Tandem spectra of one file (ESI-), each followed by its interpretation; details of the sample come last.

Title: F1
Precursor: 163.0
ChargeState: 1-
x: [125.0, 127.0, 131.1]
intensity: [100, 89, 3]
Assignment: Reads as inorganic or metal-containing ion. This scan alone may not settle the call. Estimated probability 0.78. It comes off at 48.0 min. Energy setting: 35.

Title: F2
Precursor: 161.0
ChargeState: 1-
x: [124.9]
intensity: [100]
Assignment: Best ion formula, uncertain: C6H3Cl2O-. May be an in-source fragment. It comes off at 48.0 min. Energy setting: 35.

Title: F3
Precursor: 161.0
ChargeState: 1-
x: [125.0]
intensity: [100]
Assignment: Best ion formula, uncertain: C6H3Cl2O-. May be an in-source fragment. It comes off at 48.0 min. Energy setting: 35.

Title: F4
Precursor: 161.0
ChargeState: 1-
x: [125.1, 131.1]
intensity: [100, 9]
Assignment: Best ion formula, uncertain: C6H3Cl2O-. May be an in-source fragment. It comes off at 48.0 min. Energy setting: 35.

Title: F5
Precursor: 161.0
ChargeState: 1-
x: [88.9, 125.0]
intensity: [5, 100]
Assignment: Best ion formula, uncertain: C6H3Cl2O-. May be an in-source fragment. It comes off at 48.1 min. Energy setting: 35.

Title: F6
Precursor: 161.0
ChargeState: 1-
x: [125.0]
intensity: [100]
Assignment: Best ion formula, uncertain: C6H3Cl2O-. May be an in-source fragment. Estimated probability 0.68. It comes off at 48.1 min. Energy setting: 35.

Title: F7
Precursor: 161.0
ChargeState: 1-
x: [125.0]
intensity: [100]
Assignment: Best ion formula, uncertain: C6H3Cl2O-. May be an in-source fragment. Estimated probability 0.70. It comes off at 48.2 min. Energy setting: 35.

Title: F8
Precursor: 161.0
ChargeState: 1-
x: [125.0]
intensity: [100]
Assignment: Best ion formula, uncertain: C6H3Cl2O-. May be an in-source fragment. It comes off at 48.2 min. Energy setting: 35.

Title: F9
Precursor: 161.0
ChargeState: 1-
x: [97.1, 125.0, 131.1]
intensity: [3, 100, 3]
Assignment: Best ion formula, uncertain: C6H3Cl2O-. May be an in-source fragment. It comes off at 48.2 min. Energy setting: 35.

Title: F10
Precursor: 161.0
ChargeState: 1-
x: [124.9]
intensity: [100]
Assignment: Best ion formula, uncertain: C6H3Cl2O-. May be an in-source fragment. It comes off at 48.2 min. Energy setting: 35.

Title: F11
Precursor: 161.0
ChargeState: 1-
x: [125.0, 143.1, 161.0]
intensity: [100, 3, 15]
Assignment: Best ion formula, uncertain: C6H3Cl2O-. May be an in-source fragment. It comes off at 48.3 min. Energy setting: 35.

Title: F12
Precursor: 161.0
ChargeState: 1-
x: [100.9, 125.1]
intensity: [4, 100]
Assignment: Best ion formula, uncertain: C6H3Cl2O-. May be an in-source fragment. It comes off at 48.3 min. Energy setting: 35.

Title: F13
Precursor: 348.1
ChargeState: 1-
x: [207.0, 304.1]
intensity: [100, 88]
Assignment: [M-H]- of C16H19N3O4S; a weak lead is Ampicillin, CC1(C)SC2C(NC(=O)C(N)c3ccccc3)C(=O)N2C1C(=O)O or something close to it. This scan alone may not settle the call. Estimated probability 0.56. It comes off at 48.3 min. Energy setting: 35.
Possible structures for C16H19N3O4S [M-H]- (probability): Ampicillin, CC1(C)SC2C(NC(=O)C(N)c3ccccc3)C(=O)N2C1C(=O)O (0.56); CC1(C)SC2CN(NC(=O)Cc3ccccc3)C(=O)N2C1C(=O)O (0.06); Penicillin T, CC1(C)SC2C(NC(=O)Cc3ccc(N)cc3)C(=O)N2C1C(=O)O (0.06); cephradine, CC1=C(C(=O)O)N2C(=O)C(NC(=O)C(N)C3=CCC=CC3)C2SC1 (0.04); none of these (0.28)

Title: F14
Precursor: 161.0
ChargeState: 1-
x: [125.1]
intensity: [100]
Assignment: Best ion formula, uncertain: C6H3Cl2O-. May be an in-source fragment. It comes off at 48.3 min. Energy setting: 35.

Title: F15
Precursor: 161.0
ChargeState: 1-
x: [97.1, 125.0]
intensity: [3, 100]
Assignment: Ion formula C6H3Cl2O-; adduct and structure open. May be an in-source fragment. It comes off at 48.4 min. Energy setting: 35.

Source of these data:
Listed for the study as a whole: Jatropha curcas, blank sample
Acquired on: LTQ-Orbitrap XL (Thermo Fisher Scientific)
Run details: dev stage: stage 4; organism: Jatropha curcas; isolate: KDRI2022_SE15_JC0004
Title: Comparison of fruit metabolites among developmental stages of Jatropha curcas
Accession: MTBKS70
